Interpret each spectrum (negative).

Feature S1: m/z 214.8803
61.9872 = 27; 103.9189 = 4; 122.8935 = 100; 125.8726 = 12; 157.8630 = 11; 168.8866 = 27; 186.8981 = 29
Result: Reads as inorganic or metal-containing ion. (p = 0.80). It comes off at 0.7 min. CE 30.

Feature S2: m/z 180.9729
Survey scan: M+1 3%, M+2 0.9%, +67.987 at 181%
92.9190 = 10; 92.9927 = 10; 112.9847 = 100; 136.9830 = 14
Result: Reads as inorganic or metal-containing ion. (p = 0.80). It comes off at 0.7 min. CE 30.

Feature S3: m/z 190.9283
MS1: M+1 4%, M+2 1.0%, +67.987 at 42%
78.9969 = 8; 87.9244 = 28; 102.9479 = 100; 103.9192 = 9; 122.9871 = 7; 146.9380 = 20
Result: Reads as inorganic or metal-containing ion. (p = 0.80). It comes off at 0.8 min. CE 30.

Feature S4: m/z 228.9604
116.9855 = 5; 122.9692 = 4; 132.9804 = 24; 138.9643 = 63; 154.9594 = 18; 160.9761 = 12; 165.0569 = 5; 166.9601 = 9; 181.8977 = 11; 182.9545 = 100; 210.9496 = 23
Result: Reads as inorganic or metal-containing ion. (p = 0.80). It comes off at 0.7 min. CE 30.

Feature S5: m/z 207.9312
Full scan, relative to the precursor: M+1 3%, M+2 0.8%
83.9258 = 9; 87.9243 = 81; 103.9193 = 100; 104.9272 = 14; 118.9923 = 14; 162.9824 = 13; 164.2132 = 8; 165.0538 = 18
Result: Reads as inorganic or metal-containing ion. (p = 0.80). It comes off at 0.7 min. CE 30.

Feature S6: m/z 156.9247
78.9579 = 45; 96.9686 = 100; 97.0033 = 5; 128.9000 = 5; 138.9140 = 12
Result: Reads as inorganic or metal-containing ion. (p = 0.80). It comes off at 0.9 min. CE 30.

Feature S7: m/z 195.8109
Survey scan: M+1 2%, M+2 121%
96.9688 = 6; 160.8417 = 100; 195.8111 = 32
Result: Reads as inorganic or metal-containing ion. (p = 0.65). It comes off at 1.0 min. CE 30.

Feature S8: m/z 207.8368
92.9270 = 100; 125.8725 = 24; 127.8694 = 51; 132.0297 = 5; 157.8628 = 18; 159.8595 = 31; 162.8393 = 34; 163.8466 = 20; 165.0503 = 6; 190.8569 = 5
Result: Reads as inorganic or metal-containing ion. (p = 0.80). It comes off at 0.8 min. CE 30.

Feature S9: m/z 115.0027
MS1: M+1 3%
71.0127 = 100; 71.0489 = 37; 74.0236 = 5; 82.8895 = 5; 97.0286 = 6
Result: Mass differences fit CO2 to 71.0127. No confident formula. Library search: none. It comes off at 0.9 min. CE 30.

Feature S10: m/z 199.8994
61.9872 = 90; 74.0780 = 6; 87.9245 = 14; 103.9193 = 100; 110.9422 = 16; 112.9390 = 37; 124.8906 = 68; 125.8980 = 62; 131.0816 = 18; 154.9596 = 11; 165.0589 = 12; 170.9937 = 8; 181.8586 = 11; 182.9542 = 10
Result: Reads as inorganic or metal-containing ion. (p = 0.80) The spectrum may be mixed. It comes off at 0.7 min. CE 30.

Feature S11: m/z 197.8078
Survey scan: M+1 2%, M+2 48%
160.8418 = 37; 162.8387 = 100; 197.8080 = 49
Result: Reads as inorganic or metal-containing ion. (p = 0.65). It comes off at 1.0 min. CE 30.

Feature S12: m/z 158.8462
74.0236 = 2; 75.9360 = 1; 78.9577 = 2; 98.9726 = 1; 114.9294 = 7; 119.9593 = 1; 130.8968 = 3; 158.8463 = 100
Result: Reads as inorganic or metal-containing ion. (p = 0.80). It comes off at 0.9 min. CE 30.

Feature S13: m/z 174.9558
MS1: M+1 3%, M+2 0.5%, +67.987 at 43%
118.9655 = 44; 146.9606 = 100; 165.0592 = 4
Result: Reads as inorganic or metal-containing ion. (p = 0.65). It comes off at 0.7 min. CE 30.

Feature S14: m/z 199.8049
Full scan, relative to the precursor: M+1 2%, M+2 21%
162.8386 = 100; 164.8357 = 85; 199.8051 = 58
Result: Reads as inorganic or metal-containing ion. (p = 0.65). It comes off at 1.0 min. CE 30.

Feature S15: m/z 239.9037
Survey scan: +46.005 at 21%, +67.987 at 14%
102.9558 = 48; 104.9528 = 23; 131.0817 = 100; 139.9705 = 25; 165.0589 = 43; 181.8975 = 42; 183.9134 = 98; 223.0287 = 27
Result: Reads as inorganic or metal-containing ion. (p = 0.80). It comes off at 0.7 min. CE 30.

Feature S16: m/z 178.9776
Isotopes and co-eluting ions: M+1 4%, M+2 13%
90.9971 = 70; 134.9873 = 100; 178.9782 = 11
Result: Reads as inorganic or metal-containing ion. A better scan would help confirm this. (p = 0.78). It comes off at 0.7 min. CE 30.

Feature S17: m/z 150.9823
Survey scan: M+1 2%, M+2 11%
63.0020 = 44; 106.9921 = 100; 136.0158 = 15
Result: Best ion formula, uncertain: C2H3N2O4S-. (p = 0.64). It comes off at 0.7 min. CE 30.

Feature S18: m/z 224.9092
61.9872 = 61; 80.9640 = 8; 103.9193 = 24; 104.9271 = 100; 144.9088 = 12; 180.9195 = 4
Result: Reads as inorganic or metal-containing ion. (p = 0.80) The spectrum may be mixed. It comes off at 0.7 min. CE 30.

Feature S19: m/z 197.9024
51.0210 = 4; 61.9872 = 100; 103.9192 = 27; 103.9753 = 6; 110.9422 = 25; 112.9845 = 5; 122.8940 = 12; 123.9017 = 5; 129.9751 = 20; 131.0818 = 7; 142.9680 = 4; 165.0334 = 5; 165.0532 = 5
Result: Reads as inorganic or metal-containing ion. (p = 0.80). It comes off at 0.7 min. CE 30.

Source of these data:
Source: Homo sapiens
Instrument: Thermo Q Exactive Orbitrap
Treatment: normoxia (control)
Method: negative mode, reversed phase
Material: cultured cells
Strain: T24 bladder cancer cell line
Time: 24 h
Sample: sample source: T24 cells
Project: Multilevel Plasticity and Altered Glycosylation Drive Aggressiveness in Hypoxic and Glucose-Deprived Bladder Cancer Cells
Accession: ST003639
